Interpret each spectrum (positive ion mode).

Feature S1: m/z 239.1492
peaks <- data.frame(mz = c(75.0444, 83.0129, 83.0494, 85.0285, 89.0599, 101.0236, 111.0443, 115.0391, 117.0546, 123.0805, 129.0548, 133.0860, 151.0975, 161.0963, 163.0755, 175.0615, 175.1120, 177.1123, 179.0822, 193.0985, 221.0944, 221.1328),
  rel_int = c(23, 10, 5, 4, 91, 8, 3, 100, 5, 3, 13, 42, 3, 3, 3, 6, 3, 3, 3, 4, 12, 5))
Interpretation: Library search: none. Candidate ion formulas, none certain: C10H23O6+ (score 0.77, explains 72%). The first would be C10H22O6 as [M+H]+. Under C10H23O6+: fragments: 133.0860 C6H13O3+, 129.0548 C6H9O3+, 117.0546 C5H9O3+, 115.0391 C5H7O3+, 101.0236 C4H5O3+, 89.0599 C4H9O2+, 85.0285 C4H5O2+, 83.0494 C5H7O+, 83.0129 C4H3O2+, 75.0444 C3H7O2+. Observed at 1.0 min.

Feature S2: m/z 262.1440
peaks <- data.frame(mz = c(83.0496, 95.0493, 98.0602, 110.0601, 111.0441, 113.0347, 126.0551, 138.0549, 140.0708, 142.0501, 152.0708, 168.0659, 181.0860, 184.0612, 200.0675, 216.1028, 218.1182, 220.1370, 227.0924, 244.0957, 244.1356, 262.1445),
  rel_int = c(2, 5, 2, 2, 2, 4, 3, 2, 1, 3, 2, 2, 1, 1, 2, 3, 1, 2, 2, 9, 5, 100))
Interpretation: Tentative composition C15H20NO3+. Observed at 1.0 min.
Annotated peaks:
- 262.1445 = C15H20NO3+ (precursor)
- 218.1182 = C13H16NO2+ loss of C2H4O
- 216.1028 = C13H14NO2+ loss of C2H6O
- 181.0860 = C10H13O3+ loss of C5H7N
- 168.0659 = C8H10NO3+ loss of C7H10
- 152.0708 = C8H10NO2+
- 142.0501 = C6H8NO3+
- 140.0708 = C7H10NO2+
- 138.0549 = C7H8NO2+
- 126.0551 = C6H8NO2+
- 111.0441 = C6H7O2+
- 110.0601 = C6H8NO+
- 98.0602 = C5H8NO+
- 95.0493 = C6H7O+
- 83.0496 = C5H7O+

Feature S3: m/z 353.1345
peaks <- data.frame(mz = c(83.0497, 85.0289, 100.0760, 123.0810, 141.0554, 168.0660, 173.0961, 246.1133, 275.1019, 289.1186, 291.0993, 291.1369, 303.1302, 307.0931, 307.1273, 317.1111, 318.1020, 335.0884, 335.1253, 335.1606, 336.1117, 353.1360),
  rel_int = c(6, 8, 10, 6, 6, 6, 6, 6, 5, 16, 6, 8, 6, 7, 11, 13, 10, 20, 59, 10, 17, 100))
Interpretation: Tentative composition C16H21N2O7+. Observed at 1.3 min.

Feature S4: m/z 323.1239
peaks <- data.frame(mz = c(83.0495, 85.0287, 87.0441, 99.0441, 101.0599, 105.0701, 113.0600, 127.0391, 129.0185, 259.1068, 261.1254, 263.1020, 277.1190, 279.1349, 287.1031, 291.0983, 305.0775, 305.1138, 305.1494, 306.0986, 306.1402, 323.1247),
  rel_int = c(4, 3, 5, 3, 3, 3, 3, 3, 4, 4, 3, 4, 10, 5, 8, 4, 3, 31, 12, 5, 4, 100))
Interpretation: The ion is C15H19N2O6+. This scan alone may not settle the call. Observed at 1.2 min.
Annotated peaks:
- 323.1247 = C15H19N2O6+ (precursor)
- 306.0986 = C15H16NO6+ loss of NH3
- 305.1138 = C15H17N2O5+ loss of H2O
- 291.0983 = C14H15N2O5+ loss of CH4O
- 287.1031 = C15H15N2O4+ loss of 2 H2O
- 279.1349 = C14H19N2O4+ loss of CO2
- 277.1190 = C14H17N2O4+ loss of CH2O2
- 129.0185 = C5H5O4+
- 127.0391 = C6H7O3+
- 113.0600 = C6H9O2+
- 105.0701 = C8H9+
- 101.0599 = C5H9O2+
- 99.0441 = C5H7O2+
- 87.0441 = C4H7O2+
- 85.0287 = C4H5O2+
- 83.0495 = C5H7O+

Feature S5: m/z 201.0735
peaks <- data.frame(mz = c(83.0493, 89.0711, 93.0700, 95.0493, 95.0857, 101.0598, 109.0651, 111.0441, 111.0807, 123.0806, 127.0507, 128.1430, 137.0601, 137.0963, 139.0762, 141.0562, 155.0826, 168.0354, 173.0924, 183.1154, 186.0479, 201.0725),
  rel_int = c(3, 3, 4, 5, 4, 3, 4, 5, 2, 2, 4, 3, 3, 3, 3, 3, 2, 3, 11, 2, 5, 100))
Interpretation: Tentative composition C7H14NaO5+. This scan alone may not settle the call. Observed at 0.9 min.

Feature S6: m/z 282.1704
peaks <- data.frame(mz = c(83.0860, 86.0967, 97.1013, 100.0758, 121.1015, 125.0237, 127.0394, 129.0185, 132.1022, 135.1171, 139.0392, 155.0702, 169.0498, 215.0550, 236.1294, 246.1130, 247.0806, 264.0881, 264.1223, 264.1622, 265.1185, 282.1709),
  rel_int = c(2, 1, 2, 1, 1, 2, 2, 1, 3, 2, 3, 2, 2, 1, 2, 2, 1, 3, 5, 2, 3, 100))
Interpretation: Tentative composition C15H24NO4+. Observed at 1.0 min.
Annotated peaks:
- 282.1709 = C15H24NO4+ (precursor)
- 236.1294 = C13H18NO3+ loss of C2H6O
- 169.0498 = C8H9O4+
- 155.0702 = C8H11O3+
- 139.0392 = C7H7O3+
- 135.1171 = C10H15+
- 132.1022 = C6H14NO2+
- 129.0185 = C5H5O4+
- 127.0394 = C6H7O3+
- 125.0237 = C6H5O3+
- 121.1015 = C9H13+
- 100.0758 = C5H10NO+
- 97.1013 = C7H13+
- 86.0967 = C5H12N+
- 83.0860 = C6H11+

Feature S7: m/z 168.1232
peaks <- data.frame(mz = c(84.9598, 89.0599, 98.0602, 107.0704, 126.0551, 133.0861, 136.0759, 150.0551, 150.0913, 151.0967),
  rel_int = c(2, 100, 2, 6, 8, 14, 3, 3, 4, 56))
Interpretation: Likely Triethylene glycol, OCCOCCOCCO (C6H14O4, [M+NH4]+). Observed at 1.2 min.
Ranked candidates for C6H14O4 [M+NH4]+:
- Triethylene glycol, OCCOCCOCCO: 0.81
- none of these: 0.19
Annotated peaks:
- 151.0967 = C6H15O4+ loss of NH3
- 133.0861 = C6H13O3+ loss of H2O + NH3
- 107.0704 = C4H11O3+ from *OCCOCCO
- 89.0599 = C4H9O2+ from *CCOCCO

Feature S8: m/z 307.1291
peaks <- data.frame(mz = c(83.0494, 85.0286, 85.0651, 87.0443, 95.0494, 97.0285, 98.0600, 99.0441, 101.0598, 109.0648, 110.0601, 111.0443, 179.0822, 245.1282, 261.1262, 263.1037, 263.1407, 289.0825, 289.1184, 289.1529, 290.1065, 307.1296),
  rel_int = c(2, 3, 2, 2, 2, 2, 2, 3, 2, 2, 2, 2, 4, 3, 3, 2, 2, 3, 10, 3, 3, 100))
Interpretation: Tentative composition C15H19N2O5+. May be an in-source fragment. Observed at 1.1 min.
Annotated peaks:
- 307.1296 = C15H19N2O5+ (precursor)
- 289.1184 = C15H17N2O4+ loss of H2O
- 263.1037 = C13H15N2O4+ loss of C2H4O
- 245.1282 = C14H17N2O2+ loss of CH2O3
- 179.0822 = C9H11N2O2+
- 111.0443 = C6H7O2+
- 110.0601 = C6H8NO+
- 109.0648 = C7H9O+
- 101.0598 = C5H9O2+
- 99.0441 = C5H7O2+
- 98.0600 = C5H8NO+
- 97.0285 = C5H5O2+
- 95.0494 = C6H7O+
- 87.0443 = C4H7O2+
- 85.0651 = C5H9O+
- 85.0286 = C4H5O2+
- 83.0494 = C5H7O+

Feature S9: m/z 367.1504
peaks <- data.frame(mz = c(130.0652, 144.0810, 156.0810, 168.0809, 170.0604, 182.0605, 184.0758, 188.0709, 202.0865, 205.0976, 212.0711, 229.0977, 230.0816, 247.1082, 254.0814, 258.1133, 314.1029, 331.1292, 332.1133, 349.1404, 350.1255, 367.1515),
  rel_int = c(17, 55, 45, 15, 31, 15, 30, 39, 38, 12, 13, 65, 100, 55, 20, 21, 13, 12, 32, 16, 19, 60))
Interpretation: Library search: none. Candidate ion formulas, none certain: C17H23N2O7+ (score 0.93, explains 93%). The first would be C17H22N2O7 as [M+H]+. Under C17H23N2O7+: fragments: 349.1404 C17H21N2O6+, 332.1133 C17H18NO6+, 331.1292 C17H19N2O5+, 314.1029 C17H16NO5+, 258.1133 C15H16NO3+, 254.0814 C15H12NO3+, 247.1082 C13H15N2O3+, 230.0816 C13H12NO3+, 229.0977 C13H13N2O2+, 205.0976 C11H13N2O2+, 202.0865 C12H12NO2+, 188.0709 C11H10NO2+, 184.0758 C12H10NO+, 182.0605 C12H8NO+, 170.0604 C11H8NO+, 168.0809 C12H10N+, 156.0810 C11H10N+, 144.0810 C10H10N+, 130.0652 C9H8N+. Losses from the precursor: H2O to 349.1404, H2O + NH3 to 332.1133, 2 H2O to 331.1292, C6H10O5 to 205.0976. Observed at 1.5 min.

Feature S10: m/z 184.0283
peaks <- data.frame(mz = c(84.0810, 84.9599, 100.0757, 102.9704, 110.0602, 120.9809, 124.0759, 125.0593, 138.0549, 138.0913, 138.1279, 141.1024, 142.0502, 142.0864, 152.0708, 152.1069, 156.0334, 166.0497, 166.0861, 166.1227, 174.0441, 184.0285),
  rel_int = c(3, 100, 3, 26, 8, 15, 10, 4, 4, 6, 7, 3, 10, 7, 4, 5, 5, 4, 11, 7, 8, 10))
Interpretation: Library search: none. Formula: undetermined. By mass alone: 110.0602 C6H8NO+. Observed at 1.3 min.

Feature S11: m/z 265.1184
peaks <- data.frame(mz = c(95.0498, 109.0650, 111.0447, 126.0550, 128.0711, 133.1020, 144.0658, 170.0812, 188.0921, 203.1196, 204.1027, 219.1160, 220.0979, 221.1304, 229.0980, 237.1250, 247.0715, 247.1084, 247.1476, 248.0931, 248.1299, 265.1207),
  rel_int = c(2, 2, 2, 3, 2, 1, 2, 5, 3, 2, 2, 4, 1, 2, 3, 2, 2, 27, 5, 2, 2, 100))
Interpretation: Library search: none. Candidate ion formulas, none certain: C13H17N2O4+ (score 0.96, explains 57%). The first would be C13H16N2O4 as [M+H]+. Under C13H17N2O4+: fragments: 248.0931 C13H14NO4+, 247.1084 C13H15N2O3+, 229.0980 C13H13N2O2+, 220.0979 C12H14NO3+, 204.1027 C12H14NO2+, 188.0921 C8H14NO4+, 170.0812 C8H12NO3+, 144.0658 C6H10NO3+, 133.1020 C10H13+, 128.0711 C6H10NO2+, 126.0550 C6H8NO2+, 111.0447 C6H7O2+, 109.0650 C7H9O+, 95.0498 C6H7O+. Losses from the precursor: H2O to 247.1084. Observed at 1.2 min.

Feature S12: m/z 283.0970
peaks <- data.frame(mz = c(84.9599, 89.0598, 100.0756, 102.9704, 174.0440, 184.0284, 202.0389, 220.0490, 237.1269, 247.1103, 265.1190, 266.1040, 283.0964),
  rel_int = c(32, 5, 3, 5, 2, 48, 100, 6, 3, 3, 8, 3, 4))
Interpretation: Probably not a sample metabolite as such: calcium adduct ion, CaC11H19N2O4+. Observed at 1.6 min.

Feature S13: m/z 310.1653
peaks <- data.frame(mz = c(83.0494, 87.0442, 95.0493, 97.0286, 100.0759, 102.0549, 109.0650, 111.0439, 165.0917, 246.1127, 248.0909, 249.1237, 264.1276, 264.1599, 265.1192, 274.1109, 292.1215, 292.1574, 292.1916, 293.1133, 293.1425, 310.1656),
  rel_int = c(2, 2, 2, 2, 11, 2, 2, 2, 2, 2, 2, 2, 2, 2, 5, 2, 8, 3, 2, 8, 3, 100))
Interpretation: Tentative composition C16H24NO5+. Observed at 1.5 min.
Annotated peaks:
- 310.1656 = C16H24NO5+ (precursor)
- 264.1599 = C15H22NO3+ loss of CH2O2
- 246.1127 = C14H16NO3+ loss of C2H8O2
- 165.0917 = C10H13O2+
- 111.0439 = C6H7O2+
- 109.0650 = C7H9O+
- 102.0549 = C4H8NO2+
- 100.0759 = C5H10NO+
- 97.0286 = C5H5O2+
- 95.0493 = C6H7O+
- 87.0442 = C4H7O2+
- 83.0494 = C5H7O+

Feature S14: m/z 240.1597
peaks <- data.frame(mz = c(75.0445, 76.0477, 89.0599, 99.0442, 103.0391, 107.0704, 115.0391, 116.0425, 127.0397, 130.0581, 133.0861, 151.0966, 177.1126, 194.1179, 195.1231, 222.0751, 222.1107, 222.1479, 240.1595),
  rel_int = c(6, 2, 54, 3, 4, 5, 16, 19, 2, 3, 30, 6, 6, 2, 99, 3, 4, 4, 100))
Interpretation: Tentative composition C13H22NO3+. This scan alone may not settle the call. Observed at 1.4 min.

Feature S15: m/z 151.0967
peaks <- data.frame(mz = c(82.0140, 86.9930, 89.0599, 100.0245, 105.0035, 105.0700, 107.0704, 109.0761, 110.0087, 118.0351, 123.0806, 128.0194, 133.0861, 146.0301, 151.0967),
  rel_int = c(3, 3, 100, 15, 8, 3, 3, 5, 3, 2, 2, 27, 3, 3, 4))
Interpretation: Likely Triethylene glycol, OCCOCCOCCO (C6H14O4, [M+H]+). Observed at 1.2 min.
Ranked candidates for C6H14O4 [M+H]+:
- Triethylene glycol, OCCOCCOCCO: 0.80
- none of these: 0.20
Annotated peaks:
- 151.0967 = C6H15O4+ (precursor)
- 89.0599 = C4H9O2+ from *CCOCCO

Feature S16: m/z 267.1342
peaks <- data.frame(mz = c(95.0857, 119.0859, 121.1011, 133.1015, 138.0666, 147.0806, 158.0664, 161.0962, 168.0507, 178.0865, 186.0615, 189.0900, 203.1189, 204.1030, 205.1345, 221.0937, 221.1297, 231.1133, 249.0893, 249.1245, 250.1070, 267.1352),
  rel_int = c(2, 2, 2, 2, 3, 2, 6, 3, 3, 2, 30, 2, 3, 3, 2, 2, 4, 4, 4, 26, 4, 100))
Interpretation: The ion is C13H19N2O4+. Observed at 1.5 min.
Annotated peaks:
- 267.1352 = C13H19N2O4+ (precursor)
- 250.1070 = C13H16NO4+ loss of NH3
- 249.1245 = C13H17N2O3+ loss of H2O
- 231.1133 = C13H15N2O2+ loss of 2 H2O
- 221.1297 = C12H17N2O2+ loss of CH2O2
- 205.1345 = C12H17N2O+ loss of CH2O3
- 204.1030 = C12H14NO2+ loss of CH5NO2
- 203.1189 = C12H15N2O+ loss of CH2O2 + H2O
- 178.0865 = C10H12NO2+ loss of C3H7NO2
- 161.0962 = C11H13O+
- 147.0806 = C10H11O+
- 133.1015 = C10H13+
- 121.1011 = C9H13+
- 119.0859 = C9H11+
- 95.0857 = C7H11+

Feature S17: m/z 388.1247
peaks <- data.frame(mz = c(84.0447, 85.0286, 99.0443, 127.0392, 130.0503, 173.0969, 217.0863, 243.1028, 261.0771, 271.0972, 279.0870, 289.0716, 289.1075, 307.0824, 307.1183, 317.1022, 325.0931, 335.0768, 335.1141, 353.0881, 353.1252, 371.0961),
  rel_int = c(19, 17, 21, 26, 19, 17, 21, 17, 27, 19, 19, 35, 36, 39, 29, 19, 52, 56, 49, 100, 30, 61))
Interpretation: C16H22NO10+; most likely C16H18O10 as [M+NH4]+. No structure assigned. Observed at 1.2 min.
Annotated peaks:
- 353.0881 = C16H17O9+ loss of H2O + NH3
- 335.0768 = C16H15O8+ loss of 2 H2O + NH3
- 325.0931 = C15H17O8+ loss of CH5NO2
- 307.0824 = C15H15O7+ loss of CH7NO3
- 289.0716 = C15H13O6+ loss of CH9NO4
- 279.0870 = C14H15O6+
- 243.1028 = C15H15O3+
- 217.0863 = C13H13O3+
- 173.0969 = C12H13O+
- 127.0392 = C6H7O3+
- 99.0443 = C5H7O2+
- 85.0286 = C4H5O2+

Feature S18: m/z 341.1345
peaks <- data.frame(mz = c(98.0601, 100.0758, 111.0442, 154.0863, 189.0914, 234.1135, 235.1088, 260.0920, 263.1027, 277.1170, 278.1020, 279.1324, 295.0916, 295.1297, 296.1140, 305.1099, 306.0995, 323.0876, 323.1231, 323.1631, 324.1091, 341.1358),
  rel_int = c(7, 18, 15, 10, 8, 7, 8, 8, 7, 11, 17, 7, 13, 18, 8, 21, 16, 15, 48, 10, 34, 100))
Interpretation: The ion is C15H21N2O7+. Observed at 1.4 min.
Annotated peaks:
- 341.1358 = C15H21N2O7+ (precursor)
- 324.1091 = C15H18NO7+ loss of NH3
- 296.1140 = C14H18NO6+ loss of CH3NO
- 295.1297 = C14H19N2O5+ loss of CH2O2
- 278.1020 = C14H16NO5+ loss of CH5NO2
- 263.1027 = C13H15N2O4+ loss of C2H6O3
- 260.0920 = C14H14NO4+ loss of CH7NO3
- 235.1088 = C12H15N2O3+
- 234.1135 = C13H16NO3+
- 189.0914 = C12H13O2+
- 154.0863 = C8H12NO2+
- 111.0442 = C6H7O2+
- 100.0758 = C5H10NO+
- 98.0601 = C5H8NO+

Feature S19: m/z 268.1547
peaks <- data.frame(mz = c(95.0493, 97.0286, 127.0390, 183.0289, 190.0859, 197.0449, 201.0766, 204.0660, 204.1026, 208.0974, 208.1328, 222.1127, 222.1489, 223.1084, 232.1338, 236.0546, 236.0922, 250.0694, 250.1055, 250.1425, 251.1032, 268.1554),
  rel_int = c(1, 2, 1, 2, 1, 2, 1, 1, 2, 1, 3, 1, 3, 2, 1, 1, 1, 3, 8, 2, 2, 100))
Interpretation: Tentative composition C14H22NO4+. Observed at 1.1 min.

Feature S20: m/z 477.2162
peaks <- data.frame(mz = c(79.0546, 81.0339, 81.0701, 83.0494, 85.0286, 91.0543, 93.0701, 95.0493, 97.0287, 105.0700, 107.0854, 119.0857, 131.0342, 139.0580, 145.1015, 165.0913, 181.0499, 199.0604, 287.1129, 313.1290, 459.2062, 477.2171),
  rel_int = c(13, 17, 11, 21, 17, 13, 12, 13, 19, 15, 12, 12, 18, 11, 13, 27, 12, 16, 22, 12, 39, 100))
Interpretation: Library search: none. Candidate ion formulas, none certain: C22H39O7P2+ (score 0.51, explains 100%); C22H37O9S+ (score 0.12, explains 100%). The first would be C22H38O7P2 as [M+H]+. Under C22H39O7P2+: fragment formulas: 459.2062 C22H37O6P2+, 181.0499 C9H9O4+, 165.0913 C10H13O2+, 145.1015 C11H13+, 131.0342 C5H7O4+, 119.0857 C9H11+, 107.0854 C8H11+, 105.0700 C8H9+, 97.0287 C5H5O2+, 95.0493 C6H7O+, 93.0701 C7H9+, 91.0543 C7H7+, 85.0286 C4H5O2+, 83.0494 C5H7O+, 81.0701 C6H9+, 81.0339 C5H5O+, 79.0546 C6H7+. Losses from the precursor: H2O to 459.2062. Observed at 1.0 min.

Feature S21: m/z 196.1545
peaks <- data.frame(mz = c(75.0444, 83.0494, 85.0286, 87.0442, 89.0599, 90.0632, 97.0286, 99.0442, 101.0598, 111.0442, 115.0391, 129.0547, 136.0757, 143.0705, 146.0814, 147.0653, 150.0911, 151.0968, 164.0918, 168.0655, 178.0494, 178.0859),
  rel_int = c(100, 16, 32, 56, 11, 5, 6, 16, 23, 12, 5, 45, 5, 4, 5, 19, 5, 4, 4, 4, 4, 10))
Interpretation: C8H22NO4+; most likely C8H18O4 as [M+NH4]+. No structure assigned. Observed at 0.9 min.
Annotated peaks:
- 101.0598 = C5H9O2+ loss of C3H13NO2
- 99.0442 = C5H7O2+ loss of C3H15NO2
- 89.0599 = C4H9O2+
- 87.0442 = C4H7O2+
- 85.0286 = C4H5O2+
- 83.0494 = C5H7O+
- 75.0444 = C3H7O2+

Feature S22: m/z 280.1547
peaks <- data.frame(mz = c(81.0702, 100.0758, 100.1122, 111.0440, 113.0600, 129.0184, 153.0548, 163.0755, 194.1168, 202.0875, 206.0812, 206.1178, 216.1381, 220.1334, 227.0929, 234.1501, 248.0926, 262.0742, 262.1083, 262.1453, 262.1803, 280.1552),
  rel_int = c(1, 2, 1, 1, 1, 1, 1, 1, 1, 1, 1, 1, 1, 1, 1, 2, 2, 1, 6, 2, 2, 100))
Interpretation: Tentative composition C15H22NO4+. Observed at 1.3 min.
Annotated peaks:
- 280.1552 = C15H22NO4+ (precursor)
- 234.1501 = C14H20NO2+ loss of CH2O2
- 220.1334 = C13H18NO2+ loss of C2H4O2
- 216.1381 = C14H18NO+ loss of CH2O2 + H2O
- 206.1178 = C12H16NO2+ loss of C3H6O2
- 206.0812 = C11H12NO3+ loss of C4H10O
- 202.0875 = C12H12NO2+ loss of C3H10O2
- 163.0755 = C10H11O2+
- 153.0548 = C8H9O3+
- 129.0184 = C5H5O4+
- 113.0600 = C6H9O2+
- 111.0440 = C6H7O2+
- 100.1122 = C6H14N+
- 100.0758 = C5H10NO+
- 81.0702 = C6H9+

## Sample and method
Source given for the study: environmental samples
MS platform: Q Exactive
Study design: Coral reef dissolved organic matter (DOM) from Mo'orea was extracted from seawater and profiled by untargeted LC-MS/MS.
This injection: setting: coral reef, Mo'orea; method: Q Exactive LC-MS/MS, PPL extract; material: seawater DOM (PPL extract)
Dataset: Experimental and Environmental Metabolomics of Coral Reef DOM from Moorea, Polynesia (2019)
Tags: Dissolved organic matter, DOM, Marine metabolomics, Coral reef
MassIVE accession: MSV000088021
